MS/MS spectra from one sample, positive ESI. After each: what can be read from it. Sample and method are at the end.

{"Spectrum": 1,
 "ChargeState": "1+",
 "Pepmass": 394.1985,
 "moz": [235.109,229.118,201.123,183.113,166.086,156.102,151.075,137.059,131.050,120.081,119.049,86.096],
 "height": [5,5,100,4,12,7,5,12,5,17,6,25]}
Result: Tentatively Asp-Ile-Phe, CCC(C)C(NC(=O)C(N)CC(=O)O)C(=O)NC(Cc1ccccc1)C(=O)O or a related isomer (C19H27N3O6, [M+H]+). Likely class: Polypeptides. Confidence 0.51. Retention 2.5 min.
Structure candidates for C19H27N3O6 [M+H]+, most likely first: Asp-Ile-Phe, CCC(C)C(NC(=O)C(N)CC(=O)O)C(=O)NC(Cc1ccccc1)C(=O)O, p=0.51; Asp-Leu-Phe, CC(C)CC(NC(=O)C(N)CC(=O)O)C(=O)NC(Cc1ccccc1)C(=O)O, p=0.07; something else, p=0.42

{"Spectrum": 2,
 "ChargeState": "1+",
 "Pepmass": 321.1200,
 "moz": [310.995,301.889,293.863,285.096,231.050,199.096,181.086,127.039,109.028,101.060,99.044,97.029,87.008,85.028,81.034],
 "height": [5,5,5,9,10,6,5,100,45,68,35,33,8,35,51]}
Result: C13H21O9+; most likely C13H20O9 as [M+H]+. No structure assigned. Confidence 0.80. Retention 0.9 min.

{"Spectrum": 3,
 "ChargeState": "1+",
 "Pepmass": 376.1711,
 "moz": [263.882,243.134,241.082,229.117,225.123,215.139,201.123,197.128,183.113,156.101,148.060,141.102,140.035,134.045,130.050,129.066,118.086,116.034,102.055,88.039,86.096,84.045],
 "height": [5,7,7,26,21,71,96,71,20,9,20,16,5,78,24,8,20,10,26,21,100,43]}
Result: Tentatively Glu-Leu-Asp, CC(C)CC(NC(=O)C(N)CCC(=O)O)C(=O)NC(CC(=O)O)C(=O)O or a related isomer (C15H25N3O8, [M+H]+). Confidence 0.50. Retention 0.6 min.

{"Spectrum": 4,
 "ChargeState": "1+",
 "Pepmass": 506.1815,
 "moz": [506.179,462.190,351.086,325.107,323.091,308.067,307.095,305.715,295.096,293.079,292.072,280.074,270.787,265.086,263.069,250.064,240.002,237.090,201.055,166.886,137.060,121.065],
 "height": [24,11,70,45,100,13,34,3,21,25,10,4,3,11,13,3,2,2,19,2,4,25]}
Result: C28H28NO8+; most likely C28H27NO8 as [M+H]+. No structure assigned. Confidence 0.84. Retention 3.7 min.

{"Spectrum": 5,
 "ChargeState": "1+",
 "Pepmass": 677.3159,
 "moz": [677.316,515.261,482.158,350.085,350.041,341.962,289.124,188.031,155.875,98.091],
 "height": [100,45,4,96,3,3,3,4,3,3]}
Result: C34H46N4NaO9+; most likely C34H46N4O9 as [M+Na]+. No structure assigned. Another ion of the same compound would help confirm this. Confidence 0.83. Retention 1.8 min.

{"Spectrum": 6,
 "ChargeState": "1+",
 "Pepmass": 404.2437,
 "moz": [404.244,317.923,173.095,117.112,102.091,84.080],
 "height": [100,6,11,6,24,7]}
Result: C23H34NO5+; most likely C23H33NO5 as [M+H]+. No structure assigned. This scan alone may not settle the call. Confidence 0.89. Retention 3.1 min.
Structure candidates for C23H33NO5 [M+H]+, most likely first: CN(C)CC(O)COc1ccc(C(C)(C)c2ccc(OCC(O)CO)cc2)cc1 (in silico), p=0.09; CCNCC(O)COc1ccc(C(C)(C)c2ccc(OCC(O)CO)cc2)cc1 (in silico), p=0.08; something else, p=0.83

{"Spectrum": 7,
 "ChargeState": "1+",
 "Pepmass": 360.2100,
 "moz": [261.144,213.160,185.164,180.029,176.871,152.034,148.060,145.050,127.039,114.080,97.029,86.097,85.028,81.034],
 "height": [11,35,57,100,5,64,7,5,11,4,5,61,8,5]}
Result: Fragments with one fitting formula: 97.029 C5H5O2+, 86.097 C5H12N+, 85.028 C4H5O2+. Often a marker: 86.097 (leucine or isoleucine immonium); isomers are possible. Retention 1.0 min.

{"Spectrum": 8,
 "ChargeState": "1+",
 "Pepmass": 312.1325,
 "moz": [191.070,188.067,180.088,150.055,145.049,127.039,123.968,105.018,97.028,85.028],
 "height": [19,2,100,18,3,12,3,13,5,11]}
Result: Fragments with one fitting formula: 127.039 C6H7O3+, 105.018 C3H5O4+, 85.028 C4H5O2+. Retention 0.7 min.

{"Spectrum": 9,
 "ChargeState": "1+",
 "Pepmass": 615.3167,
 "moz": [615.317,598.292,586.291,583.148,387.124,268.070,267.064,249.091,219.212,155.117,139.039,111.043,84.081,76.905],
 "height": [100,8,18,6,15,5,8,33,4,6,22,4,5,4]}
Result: Ranked ion formulas (unconfirmed): C35H43N4O6+ (89% of fragment height). Neutral losses: NH3 to 598.292. Fragments with one fitting formula: 84.081 C5H10N+. Retention 3.0 min.

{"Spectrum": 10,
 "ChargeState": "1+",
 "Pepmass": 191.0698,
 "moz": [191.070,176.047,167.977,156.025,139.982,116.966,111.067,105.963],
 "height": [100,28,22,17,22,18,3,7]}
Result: Best ion formula, uncertain: C11H11O3+. Retention 3.3 min.

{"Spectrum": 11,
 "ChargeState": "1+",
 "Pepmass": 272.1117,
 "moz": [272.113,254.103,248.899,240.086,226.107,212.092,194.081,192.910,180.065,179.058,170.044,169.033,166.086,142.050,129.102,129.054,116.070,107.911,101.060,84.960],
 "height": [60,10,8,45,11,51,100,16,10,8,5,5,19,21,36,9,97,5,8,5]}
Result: Ranked ion formulas (unconfirmed): C12H18NO6+ (74% of fragment height). The first would be C12H17NO6 as [M+H]+. Neutral losses: CH4O to 240.086, CH2O2 to 226.107. Fragments with one fitting formula: 142.050 C6H8NO3+, 116.070 C5H10NO2+. Retention 0.8 min.

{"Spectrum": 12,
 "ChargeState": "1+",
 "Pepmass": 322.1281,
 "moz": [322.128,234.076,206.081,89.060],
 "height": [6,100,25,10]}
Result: C16H20NO6+; most likely C16H19NO6 as [M+H]+. No structure assigned. Confidence 0.71. Retention 2.7 min.

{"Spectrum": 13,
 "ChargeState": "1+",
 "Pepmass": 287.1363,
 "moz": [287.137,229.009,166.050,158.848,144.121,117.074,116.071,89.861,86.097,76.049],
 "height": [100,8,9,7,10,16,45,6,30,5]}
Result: [M+Na]+ of C14H20N2O3; best candidate, uncertain: Propacetamol, CCN(CC)CC(=O)Oc1ccc(NC(C)=O)cc1. Confidence 0.65. Retention 1.8 min.
Structure candidates for C14H20N2O3 [M+Na]+, most likely first: Propacetamol, CCN(CC)CC(=O)Oc1ccc(NC(C)=O)cc1, p=0.65; CC(=O)Nc1ccc(C(=O)OCCCN(C)C)cc1 (in silico), p=0.03; something else, p=0.32

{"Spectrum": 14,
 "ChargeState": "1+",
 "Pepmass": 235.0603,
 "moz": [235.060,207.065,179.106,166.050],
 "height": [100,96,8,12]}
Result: The ion is C12H11O5+. This scan alone may not settle the call. Confidence 0.97. Retention 2.5 min.

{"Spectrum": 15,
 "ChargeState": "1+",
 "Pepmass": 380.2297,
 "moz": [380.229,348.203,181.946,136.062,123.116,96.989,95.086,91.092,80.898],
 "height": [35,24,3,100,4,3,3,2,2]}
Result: Best ion formula, uncertain: C18H30N5O4+. Confidence 0.63. Retention 2.8 min.
Structure candidates for C18H29N5O4 [M+H]+, most likely first: 2-(6-aminopurin-9-yl)-5-(octoxymethyl)oxolane-3,4-diol, CCCCCCCCOCC1OC(n2cnc3c(N)ncnc32)C(O)C1O, p=0.42; CC(C)(C)OCC1OC(n2cnc3c(N)ncnc32)C(O)C1OC(C)(C)C, p=0.05; CCCCCCCC1(n2cnc3c(N)ncnc32)OC(CO)C(O)C1OC, p=0.04; something else, p=0.49

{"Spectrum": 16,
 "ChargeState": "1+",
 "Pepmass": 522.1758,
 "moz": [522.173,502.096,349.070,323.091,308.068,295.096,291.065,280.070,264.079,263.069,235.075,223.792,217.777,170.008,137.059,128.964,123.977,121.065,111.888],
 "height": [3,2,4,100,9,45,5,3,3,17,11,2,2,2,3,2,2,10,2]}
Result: Ranked ion formulas (unconfirmed): C28H28NO9+ (74% of fragment height). The first would be C28H27NO9 as [M+H]+. Fragments with one fitting formula: 121.065 C8H9O+. Retention 3.3 min.

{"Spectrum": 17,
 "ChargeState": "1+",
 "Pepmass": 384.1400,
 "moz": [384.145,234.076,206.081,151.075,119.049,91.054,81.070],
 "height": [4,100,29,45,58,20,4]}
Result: Ranked ion formulas (unconfirmed): C16H22N3O8+ (100% of fragment height); C14H27NO9P+ (100% of fragment height). The first would be C16H21N3O8 as [M+H]+. Fragments with one fitting formula: 91.054 C7H7+. Often a marker: 91.054 (benzyl or tropylium); isomers are possible. Retention 3.5 min.

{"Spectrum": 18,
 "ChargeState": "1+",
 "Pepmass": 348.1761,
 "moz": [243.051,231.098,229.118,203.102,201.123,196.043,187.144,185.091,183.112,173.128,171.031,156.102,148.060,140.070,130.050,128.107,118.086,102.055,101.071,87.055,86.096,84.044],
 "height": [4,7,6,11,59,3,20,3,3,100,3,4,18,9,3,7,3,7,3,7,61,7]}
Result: C14H26N3O7+; most likely C14H25N3O7 as [M+H]+. No structure assigned. Confidence 0.98. Retention 0.6 min.
Structure candidates for C14H25N3O7 [M+H]+, most likely first: Leu-Ser-Glu, CC(C)CC(N)C(=O)NC(CO)C(=O)NC(CCC(=O)O)C(=O)O, p=0.17; something else, p=0.83

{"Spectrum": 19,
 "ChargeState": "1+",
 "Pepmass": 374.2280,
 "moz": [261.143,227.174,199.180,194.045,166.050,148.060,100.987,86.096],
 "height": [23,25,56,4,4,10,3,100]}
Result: Tentatively Ile-Leu-Glu, CCC(C)C(N)C(=O)NC(CC(C)C)C(=O)NC(CCC(=O)O)C(=O)O or a related isomer (C17H31N3O6, [M+H]+). Confidence 0.51. Retention 1.6 min.
Structure candidates for C17H31N3O6 [M+H]+, most likely first: Ile-Ile-Glu, CCC(C)C(N)C(=O)NC(C(=O)NC(CCC(=O)O)C(=O)O)C(C)CC, p=0.06; Leu-Leu-Glu, CC(C)CC(N)C(=O)NC(CC(C)C)C(=O)NC(CCC(=O)O)C(=O)O, p=0.06; Ile-Leu-Glu, CCC(C)C(N)C(=O)NC(CC(C)C)C(=O)NC(CCC(=O)O)C(=O)O, p=0.05; something else, p=0.83

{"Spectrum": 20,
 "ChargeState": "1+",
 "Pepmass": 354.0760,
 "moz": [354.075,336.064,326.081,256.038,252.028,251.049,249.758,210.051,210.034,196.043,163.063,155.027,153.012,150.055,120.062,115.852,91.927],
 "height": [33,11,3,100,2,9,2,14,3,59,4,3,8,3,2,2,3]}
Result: Ranked ion formulas (unconfirmed): C14H16N3O6S+ (87% of fragment height). Retention 1.8 min.

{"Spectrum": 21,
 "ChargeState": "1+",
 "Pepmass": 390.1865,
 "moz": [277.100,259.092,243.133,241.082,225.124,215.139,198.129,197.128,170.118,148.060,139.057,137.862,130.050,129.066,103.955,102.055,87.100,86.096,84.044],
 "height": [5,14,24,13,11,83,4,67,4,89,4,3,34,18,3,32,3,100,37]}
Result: Tentatively Glu-Leu-Glu, CC(C)CC(NC(=O)C(N)CCC(=O)O)C(=O)NC(CCC(=O)O)C(=O)O or a related isomer (C16H27N3O8, [M+H]+). Likely class: Polypeptides. Confidence 0.63. Retention 0.6 min.
Structure candidates for C16H27N3O8 [M+H]+, most likely first: Glu-Leu-Glu, CC(C)CC(NC(=O)C(N)CCC(=O)O)C(=O)NC(CCC(=O)O)C(=O)O, p=0.63; Glu-Ile-Glu, CCC(C)C(NC(=O)C(N)CCC(=O)O)C(=O)NC(CCC(=O)O)C(=O)O, p=0.04; something else, p=0.33

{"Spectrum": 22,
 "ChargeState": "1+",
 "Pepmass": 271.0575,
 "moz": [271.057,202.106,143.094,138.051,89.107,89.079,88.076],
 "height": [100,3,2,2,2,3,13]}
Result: The ion is C13H12NaO5+. Another ion of the same compound would help confirm this. Retention 2.9 min.

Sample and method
Species: Zea mays, Bacillus subtilis
Instrument: Q-Exactive
Preparation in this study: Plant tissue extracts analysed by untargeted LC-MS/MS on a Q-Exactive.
Material: root
Time: time point T3
Dataset: Corn Time Laps II
Repository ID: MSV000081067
